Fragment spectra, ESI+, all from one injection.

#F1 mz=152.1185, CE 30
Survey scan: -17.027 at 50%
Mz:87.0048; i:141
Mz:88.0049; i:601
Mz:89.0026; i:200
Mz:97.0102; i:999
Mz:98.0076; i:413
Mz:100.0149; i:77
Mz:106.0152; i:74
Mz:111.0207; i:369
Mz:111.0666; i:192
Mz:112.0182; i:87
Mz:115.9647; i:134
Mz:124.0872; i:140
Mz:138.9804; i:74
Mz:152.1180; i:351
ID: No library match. No confident formula. Low-mass fragments fit 124.0872 C6H10N3+. tR 15.7 min.

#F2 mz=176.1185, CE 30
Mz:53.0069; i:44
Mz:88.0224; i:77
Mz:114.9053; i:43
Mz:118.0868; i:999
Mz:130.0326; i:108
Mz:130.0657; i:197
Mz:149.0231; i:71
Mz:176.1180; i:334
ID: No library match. No confident formula. Low-mass fragments fit 130.0657 C9H8N+. The spectrum may be mixed. tR 15.8 min.

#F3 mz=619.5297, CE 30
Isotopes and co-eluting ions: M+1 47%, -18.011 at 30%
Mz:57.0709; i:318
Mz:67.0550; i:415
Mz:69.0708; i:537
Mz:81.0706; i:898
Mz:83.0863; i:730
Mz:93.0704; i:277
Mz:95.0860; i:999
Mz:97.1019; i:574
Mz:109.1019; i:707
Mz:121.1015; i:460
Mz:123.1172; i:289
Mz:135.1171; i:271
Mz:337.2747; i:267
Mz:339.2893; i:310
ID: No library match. No confident formula. Low-mass fragments fit 135.1171 C10H15+, 123.1172 C9H15+, 121.1015 C9H13+, 109.1019 C8H13+, 97.1019 C7H13+, 95.0860 C7H11+, 93.0704 C7H9+, 83.0863 C6H11+, 81.0706 C6H9+, 69.0708 C5H9+, 67.0550 C5H7+, 57.0709 C4H9+. tR 15.8 min.

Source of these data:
Organism or sample type: Zea mays
Acquired on: Thermo Q Exactive Orbitrap
Time: 16 days after pollination
Treatment: control temperature (normal day / normal night)
Method: positive mode
Material: Maize kernel
Sample: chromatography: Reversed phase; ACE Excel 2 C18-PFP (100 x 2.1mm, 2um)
Data set: 2014 Biotron Experiment Metabolites
Repository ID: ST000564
